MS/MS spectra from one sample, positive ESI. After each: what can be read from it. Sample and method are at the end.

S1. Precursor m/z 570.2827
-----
88.0407,0.26 = C3H6NO2+
113.0664,0.10
135.1191,0.10 = C10H15+
135.8829,0.10
146.9813,0.12
158.1049,0.10
159.1198,0.15
165.0642,0.10
175.1471,0.11 = C13H19+
178.1303,0.13
184.0759,1.00
213.1571,0.10
215.1856,0.13
260.0540,0.20
276.1617,0.10 = C16H22NO3+
311.1215,0.10
311.2388,0.14
380.2562,0.10
385.2760,0.62
386.2865,0.15 = C21H41NO3P+
398.2657,0.24
480.1852,0.12
497.2046,0.13
503.2712,0.12
552.2745,0.22 = C28H43NO8P+ (H2O lost)
553.2753,0.11
568.3257,0.41
570.2875,0.53 = precursor
-----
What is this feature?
A weak lead: LPS 22:6, C28H44NO9P, [M+H]+. A better scan would help confirm this. Confidence 0.62. Eluted at 434 s.

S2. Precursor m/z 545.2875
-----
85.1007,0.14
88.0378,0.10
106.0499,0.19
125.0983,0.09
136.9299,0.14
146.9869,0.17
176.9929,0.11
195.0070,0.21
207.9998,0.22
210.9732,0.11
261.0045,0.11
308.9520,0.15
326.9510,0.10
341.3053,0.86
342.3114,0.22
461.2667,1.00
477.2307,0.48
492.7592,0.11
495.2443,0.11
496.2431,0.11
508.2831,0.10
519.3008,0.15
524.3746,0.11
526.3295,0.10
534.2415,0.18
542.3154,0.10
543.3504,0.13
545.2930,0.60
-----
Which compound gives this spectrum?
Fragments with one fitting formula: 125.0983 C8H13O+, 106.0499 C3H8NO3+, 88.0378 C3H6NO2+, 85.1007 C6H13+. No formula scored well. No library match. Eluted at 501 s.

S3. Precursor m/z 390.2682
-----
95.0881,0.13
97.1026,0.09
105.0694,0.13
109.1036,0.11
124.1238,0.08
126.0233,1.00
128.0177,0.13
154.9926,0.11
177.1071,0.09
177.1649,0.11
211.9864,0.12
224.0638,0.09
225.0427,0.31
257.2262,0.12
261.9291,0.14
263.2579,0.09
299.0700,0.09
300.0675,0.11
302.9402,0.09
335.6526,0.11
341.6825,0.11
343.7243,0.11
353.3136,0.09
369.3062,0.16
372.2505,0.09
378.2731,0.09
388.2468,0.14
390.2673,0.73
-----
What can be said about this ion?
A weak lead: FA 18:1 amide of taurine, C20H39NO4S, [M+H]+. Eluted at 496 s.

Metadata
Sample origin: Mus musculus
MS platform: maXis
Preparation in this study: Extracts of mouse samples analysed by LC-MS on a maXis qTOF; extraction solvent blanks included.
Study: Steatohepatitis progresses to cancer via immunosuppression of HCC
